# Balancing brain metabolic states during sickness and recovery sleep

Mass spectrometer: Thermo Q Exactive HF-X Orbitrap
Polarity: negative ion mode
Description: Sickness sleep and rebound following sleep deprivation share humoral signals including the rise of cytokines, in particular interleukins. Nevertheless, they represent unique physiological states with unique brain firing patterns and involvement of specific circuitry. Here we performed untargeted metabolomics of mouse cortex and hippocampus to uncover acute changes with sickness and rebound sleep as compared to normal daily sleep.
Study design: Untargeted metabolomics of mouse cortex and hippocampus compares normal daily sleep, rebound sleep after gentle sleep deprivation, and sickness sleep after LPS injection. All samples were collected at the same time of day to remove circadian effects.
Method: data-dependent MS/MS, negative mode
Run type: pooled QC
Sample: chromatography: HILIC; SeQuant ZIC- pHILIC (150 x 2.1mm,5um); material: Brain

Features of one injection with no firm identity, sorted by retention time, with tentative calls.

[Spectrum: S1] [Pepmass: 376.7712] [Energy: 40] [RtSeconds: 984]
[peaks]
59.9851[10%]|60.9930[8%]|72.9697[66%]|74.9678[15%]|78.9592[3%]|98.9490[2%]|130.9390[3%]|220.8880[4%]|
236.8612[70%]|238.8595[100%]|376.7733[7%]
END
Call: Likely inorganic or metal-containing ion. Estimated probability 0.80.

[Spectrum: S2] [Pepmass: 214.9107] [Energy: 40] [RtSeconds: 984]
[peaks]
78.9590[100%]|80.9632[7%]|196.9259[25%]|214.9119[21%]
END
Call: Likely inorganic or metal-containing ion. Estimated probability 0.80.

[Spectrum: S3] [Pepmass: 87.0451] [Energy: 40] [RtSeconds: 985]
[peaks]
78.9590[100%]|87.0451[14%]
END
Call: Ion formula probably C4H7O2-. Some main peaks are unassigned, so the spectrum may be mixed. The spectrum may be mixed.

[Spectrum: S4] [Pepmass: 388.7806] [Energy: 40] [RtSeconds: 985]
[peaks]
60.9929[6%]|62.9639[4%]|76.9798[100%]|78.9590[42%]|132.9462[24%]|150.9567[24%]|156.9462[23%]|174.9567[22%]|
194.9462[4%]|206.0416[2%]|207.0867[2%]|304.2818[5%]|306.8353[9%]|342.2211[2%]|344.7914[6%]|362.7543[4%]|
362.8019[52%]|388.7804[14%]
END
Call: Likely inorganic or metal-containing ion. Estimated probability 0.80.

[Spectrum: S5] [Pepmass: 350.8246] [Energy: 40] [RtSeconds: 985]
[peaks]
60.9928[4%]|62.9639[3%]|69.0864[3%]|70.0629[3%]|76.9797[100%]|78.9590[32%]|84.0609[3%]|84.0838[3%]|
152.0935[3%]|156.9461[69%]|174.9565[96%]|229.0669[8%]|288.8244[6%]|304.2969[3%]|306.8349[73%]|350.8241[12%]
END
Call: Likely inorganic or metal-containing ion. Estimated probability 0.80.

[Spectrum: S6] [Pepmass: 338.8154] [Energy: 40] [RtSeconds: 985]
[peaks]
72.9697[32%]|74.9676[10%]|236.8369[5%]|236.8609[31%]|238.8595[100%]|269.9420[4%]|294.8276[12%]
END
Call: Likely inorganic or metal-containing ion. Estimated probability 0.80.

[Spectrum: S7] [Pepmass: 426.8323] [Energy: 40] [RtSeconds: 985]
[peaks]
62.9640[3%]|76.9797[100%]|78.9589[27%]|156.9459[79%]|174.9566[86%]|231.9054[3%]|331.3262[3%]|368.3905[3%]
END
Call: Likely inorganic or metal-containing ion. Estimated probability 0.80.

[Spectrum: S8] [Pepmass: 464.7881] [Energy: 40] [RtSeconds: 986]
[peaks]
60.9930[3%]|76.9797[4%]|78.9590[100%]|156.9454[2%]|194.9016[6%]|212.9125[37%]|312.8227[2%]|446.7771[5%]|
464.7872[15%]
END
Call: Likely inorganic or metal-containing ion. Estimated probability 0.80.

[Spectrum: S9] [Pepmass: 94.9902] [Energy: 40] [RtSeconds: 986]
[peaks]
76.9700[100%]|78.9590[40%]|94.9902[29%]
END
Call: Ion formula probably CH4O3P-. Some main peaks are unassigned, so the spectrum may be mixed. The spectrum may be mixed.

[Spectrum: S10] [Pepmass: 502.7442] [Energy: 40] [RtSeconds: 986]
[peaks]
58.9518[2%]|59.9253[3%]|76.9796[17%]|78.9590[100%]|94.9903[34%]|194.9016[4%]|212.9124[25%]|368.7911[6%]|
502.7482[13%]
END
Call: Likely inorganic or metal-containing ion. Estimated probability 0.80.

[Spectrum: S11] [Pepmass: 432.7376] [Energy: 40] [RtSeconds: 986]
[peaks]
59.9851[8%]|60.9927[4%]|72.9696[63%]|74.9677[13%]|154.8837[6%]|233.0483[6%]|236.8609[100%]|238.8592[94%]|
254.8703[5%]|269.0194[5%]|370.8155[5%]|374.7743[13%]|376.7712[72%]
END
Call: Likely inorganic or metal-containing ion. Estimated probability 0.80.

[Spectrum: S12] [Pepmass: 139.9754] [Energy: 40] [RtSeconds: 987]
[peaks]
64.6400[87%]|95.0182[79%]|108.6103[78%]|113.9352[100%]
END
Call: Ion formula probably CH3NO5P-. A better scan would help confirm this. Some main peaks are unassigned, so the spectrum may be mixed.

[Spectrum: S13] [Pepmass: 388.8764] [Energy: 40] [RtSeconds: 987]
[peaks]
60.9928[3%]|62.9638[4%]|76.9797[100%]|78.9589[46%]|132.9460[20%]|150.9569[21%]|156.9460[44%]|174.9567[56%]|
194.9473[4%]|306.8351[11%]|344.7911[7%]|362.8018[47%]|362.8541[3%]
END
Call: Likely inorganic or metal-containing ion. Estimated probability 0.80. The spectrum may be mixed.

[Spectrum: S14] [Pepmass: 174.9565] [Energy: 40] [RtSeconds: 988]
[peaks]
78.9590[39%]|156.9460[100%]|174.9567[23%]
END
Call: Likely Medronic acid, O=P(O)(O)CP(=O)(O)O (CH6O6P2, [M-H]-). Estimated probability 0.81.
Fragment ions: 78.9590 O3P- metaphosphate; 156.9460 CH3O5P2-; 174.9567 precursor
Possible structures for CH6O6P2 [M-H]- (probability): Medronic acid, O=P(O)(O)CP(=O)(O)O, p=81%; something else, p=19%

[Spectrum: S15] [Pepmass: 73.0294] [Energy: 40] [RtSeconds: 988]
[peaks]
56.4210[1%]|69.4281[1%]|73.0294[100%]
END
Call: The ion is C3H5O2-. May be an in-source fragment. The spectrum may be mixed.

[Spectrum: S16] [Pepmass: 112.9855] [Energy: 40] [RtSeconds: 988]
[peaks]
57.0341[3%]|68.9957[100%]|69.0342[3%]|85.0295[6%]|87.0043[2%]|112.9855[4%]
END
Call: Likely Trifluoroacetic acid, O=C(O)C(F)(F)F (C2HF3O2, [M-H]-). Estimated probability 0.81. The spectrum may be mixed.
Fragment ions: 68.9957 CF3-; 112.9855 precursor
Possible structures for C2HF3O2 [M-H]- (probability): Trifluoroacetic acid, O=C(O)C(F)(F)F, p=81%; something else, p=19%

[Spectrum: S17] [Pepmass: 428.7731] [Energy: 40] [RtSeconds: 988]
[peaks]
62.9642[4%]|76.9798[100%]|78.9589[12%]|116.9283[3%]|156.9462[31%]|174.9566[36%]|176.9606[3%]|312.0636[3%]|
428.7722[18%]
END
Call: Likely inorganic or metal-containing ion. Estimated probability 0.80.

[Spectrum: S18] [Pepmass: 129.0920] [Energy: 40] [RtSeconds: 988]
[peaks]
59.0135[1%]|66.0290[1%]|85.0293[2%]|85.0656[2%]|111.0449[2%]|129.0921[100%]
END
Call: Likely formula C7H14O2 ([M-H]-, ion C7H13O2-). Estimated probability 0.84.
Fragment ions: 59.0135 C2H3O2-; 85.0293 C4H5O2-; 85.0656 C5H9O-; 129.0921 precursor
Possible structures for C7H14O2 [M-H]- (probability): CCC(C)CCC(=O)O, p=38%; 4,4-dimethyl valeric acid, CC(C)(C)CCC(=O)O, p=10%; CCCC(C)CC(=O)O, p=8%; something else, p=44%

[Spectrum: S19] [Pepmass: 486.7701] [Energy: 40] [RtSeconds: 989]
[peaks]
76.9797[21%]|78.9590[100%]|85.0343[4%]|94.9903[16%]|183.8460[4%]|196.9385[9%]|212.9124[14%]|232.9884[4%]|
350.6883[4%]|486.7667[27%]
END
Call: Likely inorganic or metal-containing ion. Estimated probability 0.80.

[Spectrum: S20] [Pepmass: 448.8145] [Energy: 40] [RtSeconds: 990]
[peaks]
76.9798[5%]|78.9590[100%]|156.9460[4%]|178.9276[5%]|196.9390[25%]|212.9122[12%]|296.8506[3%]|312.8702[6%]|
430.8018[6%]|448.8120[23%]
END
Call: Likely inorganic or metal-containing ion. Estimated probability 0.80.

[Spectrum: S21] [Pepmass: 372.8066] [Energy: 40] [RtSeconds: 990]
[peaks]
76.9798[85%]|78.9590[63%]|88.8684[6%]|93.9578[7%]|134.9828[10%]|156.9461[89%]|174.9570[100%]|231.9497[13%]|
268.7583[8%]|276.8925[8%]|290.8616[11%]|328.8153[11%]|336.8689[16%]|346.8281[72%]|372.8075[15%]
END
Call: Likely inorganic or metal-containing ion. Estimated probability 0.80.

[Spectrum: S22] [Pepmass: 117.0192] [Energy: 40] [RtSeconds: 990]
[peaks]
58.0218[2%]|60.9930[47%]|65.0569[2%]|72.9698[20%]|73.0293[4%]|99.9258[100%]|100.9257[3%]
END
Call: Ion formula probably C4H5O4-. The spectrum may be mixed.

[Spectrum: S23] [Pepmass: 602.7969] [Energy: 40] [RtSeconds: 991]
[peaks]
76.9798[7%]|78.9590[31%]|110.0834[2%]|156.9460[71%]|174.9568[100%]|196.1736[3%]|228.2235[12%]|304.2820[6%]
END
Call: Likely inorganic or metal-containing ion. Estimated probability 0.80.

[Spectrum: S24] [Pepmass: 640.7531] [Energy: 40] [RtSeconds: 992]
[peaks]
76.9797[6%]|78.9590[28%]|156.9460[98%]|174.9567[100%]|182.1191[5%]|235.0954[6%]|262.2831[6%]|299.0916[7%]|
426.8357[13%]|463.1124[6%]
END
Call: Likely inorganic or metal-containing ion. Estimated probability 0.80.

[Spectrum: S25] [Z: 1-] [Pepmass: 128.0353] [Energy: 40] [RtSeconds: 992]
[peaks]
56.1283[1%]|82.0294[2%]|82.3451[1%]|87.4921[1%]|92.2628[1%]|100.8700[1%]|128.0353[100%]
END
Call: The ion is C5H6NO3-. A better scan would help confirm this.
